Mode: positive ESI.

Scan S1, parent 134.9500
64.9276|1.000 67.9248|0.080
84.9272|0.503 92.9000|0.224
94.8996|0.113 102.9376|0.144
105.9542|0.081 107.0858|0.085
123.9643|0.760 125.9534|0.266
Reads as inorganic or metal-containing ion. Confidence 0.80. Retention time: 7.1 min.

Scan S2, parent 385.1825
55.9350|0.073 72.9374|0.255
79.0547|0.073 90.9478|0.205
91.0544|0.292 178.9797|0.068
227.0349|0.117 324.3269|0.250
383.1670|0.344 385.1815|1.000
Not annotated. Retention time: 7.1 min.

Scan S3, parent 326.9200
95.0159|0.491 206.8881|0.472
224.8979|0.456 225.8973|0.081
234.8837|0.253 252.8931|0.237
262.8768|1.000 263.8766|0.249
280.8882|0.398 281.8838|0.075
Reads as inorganic or metal-containing ion. Confidence 0.80. Retention time: 7.1 min.

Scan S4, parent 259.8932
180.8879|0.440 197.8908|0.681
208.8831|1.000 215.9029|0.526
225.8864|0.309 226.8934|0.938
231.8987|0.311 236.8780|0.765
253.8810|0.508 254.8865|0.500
Reads as inorganic or metal-containing ion. Confidence 0.80. Retention time: 7.1 min.

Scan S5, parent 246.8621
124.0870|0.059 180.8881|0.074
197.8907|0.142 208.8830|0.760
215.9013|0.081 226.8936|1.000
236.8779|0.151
Reads as inorganic or metal-containing ion. Confidence 0.80. Retention time: 7.2 min.

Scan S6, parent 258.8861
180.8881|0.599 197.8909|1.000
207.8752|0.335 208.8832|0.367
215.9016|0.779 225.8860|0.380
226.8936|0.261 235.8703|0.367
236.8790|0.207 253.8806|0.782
Reads as inorganic or metal-containing ion. Confidence 0.80. Retention time: 7.2 min.

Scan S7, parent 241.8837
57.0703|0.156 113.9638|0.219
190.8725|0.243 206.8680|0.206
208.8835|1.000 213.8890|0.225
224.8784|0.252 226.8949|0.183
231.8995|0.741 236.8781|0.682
Reads as inorganic or metal-containing ion. Confidence 0.80. Retention time: 7.2 min.

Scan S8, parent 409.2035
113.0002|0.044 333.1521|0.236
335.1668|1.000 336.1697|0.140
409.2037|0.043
Candidate ion formulas, none certain: C23H26FN4O2+, score 0.19. Retention time: 7.4 min.

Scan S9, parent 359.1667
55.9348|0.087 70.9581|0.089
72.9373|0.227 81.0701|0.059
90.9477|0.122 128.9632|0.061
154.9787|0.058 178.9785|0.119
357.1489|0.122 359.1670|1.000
Likely iron adduct ion: FeC17H34NOCl+. Confidence 0.75. Retention time: 7.4 min.

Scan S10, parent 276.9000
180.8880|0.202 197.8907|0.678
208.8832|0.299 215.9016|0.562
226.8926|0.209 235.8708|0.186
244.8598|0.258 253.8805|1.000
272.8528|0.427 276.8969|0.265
Reads as inorganic or metal-containing ion. Confidence 0.80. Retention time: 7.4 min.

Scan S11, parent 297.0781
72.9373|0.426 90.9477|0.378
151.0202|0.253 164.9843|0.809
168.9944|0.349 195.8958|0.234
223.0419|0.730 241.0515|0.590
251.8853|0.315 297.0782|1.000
Likely iron adduct ion: FeC13H21O4+. Confidence 0.80. Retention time: 7.4 min.

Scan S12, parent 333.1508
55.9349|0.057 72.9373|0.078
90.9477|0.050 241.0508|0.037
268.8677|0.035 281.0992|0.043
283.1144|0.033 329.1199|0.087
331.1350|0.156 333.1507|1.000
No annotation. Retention time: 7.5 min.

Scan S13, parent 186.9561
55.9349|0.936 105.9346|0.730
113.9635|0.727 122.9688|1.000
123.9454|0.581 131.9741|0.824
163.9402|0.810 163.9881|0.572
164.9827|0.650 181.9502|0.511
Reads as inorganic or metal-containing ion. Confidence 0.80. Retention time: 7.5 min.

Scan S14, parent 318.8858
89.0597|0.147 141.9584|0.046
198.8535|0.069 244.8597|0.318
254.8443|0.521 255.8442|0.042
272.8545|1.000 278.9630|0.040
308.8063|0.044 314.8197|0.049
Reads as inorganic or metal-containing ion. Confidence 0.80. Retention time: 7.5 min.

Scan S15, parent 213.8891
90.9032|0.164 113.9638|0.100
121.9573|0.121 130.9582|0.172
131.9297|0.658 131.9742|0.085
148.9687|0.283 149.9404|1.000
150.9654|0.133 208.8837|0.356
Reads as inorganic or metal-containing ion. Confidence 0.80. Retention time: 7.6 min.

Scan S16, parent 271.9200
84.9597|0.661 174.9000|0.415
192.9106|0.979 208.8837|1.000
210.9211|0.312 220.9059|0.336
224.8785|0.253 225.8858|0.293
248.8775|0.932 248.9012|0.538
Reads as inorganic or metal-containing ion. Confidence 0.80. Retention time: 7.6 min.

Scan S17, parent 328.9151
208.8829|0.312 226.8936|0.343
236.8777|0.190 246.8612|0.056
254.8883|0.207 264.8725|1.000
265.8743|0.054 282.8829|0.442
Reads as inorganic or metal-containing ion. Confidence 0.80. Retention time: 7.6 min.

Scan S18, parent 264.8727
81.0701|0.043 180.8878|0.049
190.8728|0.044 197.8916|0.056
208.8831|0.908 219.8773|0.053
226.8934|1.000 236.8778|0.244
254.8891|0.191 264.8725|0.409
Reads as inorganic or metal-containing ion. Confidence 0.80. Retention time: 7.6 min.

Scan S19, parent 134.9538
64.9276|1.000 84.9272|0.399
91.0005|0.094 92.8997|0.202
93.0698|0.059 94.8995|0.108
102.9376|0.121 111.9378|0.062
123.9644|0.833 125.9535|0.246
Reads as inorganic or metal-containing ion. Confidence 0.80. Retention time: 7.7 min.

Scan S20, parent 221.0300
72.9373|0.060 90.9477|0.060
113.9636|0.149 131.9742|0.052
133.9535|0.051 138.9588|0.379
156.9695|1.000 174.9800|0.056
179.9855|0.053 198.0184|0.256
Reads as inorganic or metal-containing ion. Confidence 0.80. Retention time: 7.7 min.

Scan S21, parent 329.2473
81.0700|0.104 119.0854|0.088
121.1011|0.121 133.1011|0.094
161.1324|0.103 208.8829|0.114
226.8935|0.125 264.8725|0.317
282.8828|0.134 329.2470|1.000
Composition C22H33O2+; not identified further. Confidence 1.00. Retention time: 7.8 min.
Assigned peaks: 81.0700 C6H9+ | 119.0854 C9H11+ | 121.1011 C9H13+ | 133.1011 C10H13+ | 161.1324 C12H17+ | 329.2470 C22H33O2+ precursor

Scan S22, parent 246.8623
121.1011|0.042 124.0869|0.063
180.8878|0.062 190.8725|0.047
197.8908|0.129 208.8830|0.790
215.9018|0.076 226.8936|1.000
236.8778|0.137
Reads as inorganic or metal-containing ion. Confidence 0.80. Retention time: 7.8 min.

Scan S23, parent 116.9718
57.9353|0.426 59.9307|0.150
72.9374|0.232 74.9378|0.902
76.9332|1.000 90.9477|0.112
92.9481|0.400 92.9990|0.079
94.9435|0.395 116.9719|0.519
Reads as inorganic or metal-containing ion. Confidence 0.80. Retention time: 7.8 min.

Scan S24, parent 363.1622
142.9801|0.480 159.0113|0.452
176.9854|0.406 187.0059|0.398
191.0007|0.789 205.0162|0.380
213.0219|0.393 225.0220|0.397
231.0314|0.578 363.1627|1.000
Candidate ion formulas, none certain: C20H25ClFN2O+, score 0.22. Retention time: 7.9 min.

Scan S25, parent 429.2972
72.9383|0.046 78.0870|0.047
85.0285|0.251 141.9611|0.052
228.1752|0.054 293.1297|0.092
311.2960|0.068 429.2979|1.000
Composition C22H46KO5+; not identified further. Another ion of the same compound would help confirm this. Retention time: 7.9 min.

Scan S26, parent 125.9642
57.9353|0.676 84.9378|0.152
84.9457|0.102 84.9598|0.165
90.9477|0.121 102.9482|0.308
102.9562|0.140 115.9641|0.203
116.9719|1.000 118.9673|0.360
Reads as inorganic or metal-containing ion. Confidence 0.80. Retention time: 7.9 min.

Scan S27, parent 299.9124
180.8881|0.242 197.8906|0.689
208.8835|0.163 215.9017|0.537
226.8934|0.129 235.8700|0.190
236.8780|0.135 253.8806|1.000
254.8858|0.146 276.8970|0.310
Reads as inorganic or metal-containing ion. Confidence 0.80. Retention time: 8.0 min.

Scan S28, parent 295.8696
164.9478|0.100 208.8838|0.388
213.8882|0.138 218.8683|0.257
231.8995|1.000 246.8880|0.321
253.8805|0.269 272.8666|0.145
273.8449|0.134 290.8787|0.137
Reads as inorganic or metal-containing ion. Confidence 0.65. Retention time: 8.0 min.

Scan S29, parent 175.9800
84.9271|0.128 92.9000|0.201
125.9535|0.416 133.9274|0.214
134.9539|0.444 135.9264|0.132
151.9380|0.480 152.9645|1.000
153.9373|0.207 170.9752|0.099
Reads as inorganic or metal-containing ion. Confidence 0.80. Retention time: 8.0 min.

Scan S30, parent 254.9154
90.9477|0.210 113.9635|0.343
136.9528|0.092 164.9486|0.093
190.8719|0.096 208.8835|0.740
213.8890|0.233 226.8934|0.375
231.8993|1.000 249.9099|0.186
Reads as inorganic or metal-containing ion. Confidence 0.80. Retention time: 8.1 min.

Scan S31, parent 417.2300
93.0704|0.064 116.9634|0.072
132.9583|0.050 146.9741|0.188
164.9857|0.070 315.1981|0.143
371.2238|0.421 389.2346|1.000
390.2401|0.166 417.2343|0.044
Precursor loses CO to 389.2346, CH2O2 to 371.2238. Candidate ion formulas, none certain: C23H34N2O3P+, score 0.69. If right, neutral C23H33N2O3P, [M+H]+. Retention time: 8.2 min.

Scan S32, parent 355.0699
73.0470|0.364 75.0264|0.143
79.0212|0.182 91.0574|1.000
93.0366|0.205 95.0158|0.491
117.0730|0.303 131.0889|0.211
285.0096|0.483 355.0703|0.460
Reads as siloxane background ion. A better scan would help confirm this. Confidence 0.93. Retention time: 8.3 min.

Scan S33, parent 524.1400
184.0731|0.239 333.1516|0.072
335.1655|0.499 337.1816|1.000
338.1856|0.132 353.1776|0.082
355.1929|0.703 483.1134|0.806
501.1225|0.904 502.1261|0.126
Not annotated. Retention time: 8.4 min.

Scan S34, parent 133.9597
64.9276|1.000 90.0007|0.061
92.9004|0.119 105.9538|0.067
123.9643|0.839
Reads as inorganic or metal-containing ion. Confidence 0.80. Retention time: 8.5 min.

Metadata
Source: Mus musculus
MS platform: Q Exactive
Sample: material: uterus; extract: methanol-water (1:1); method: C18 reverse phase, positive ESI, Q Exactive; sex: female
Study: ABX 3D Mouse Plates 17-21
Tags: Antibiotics, mouse models
Repository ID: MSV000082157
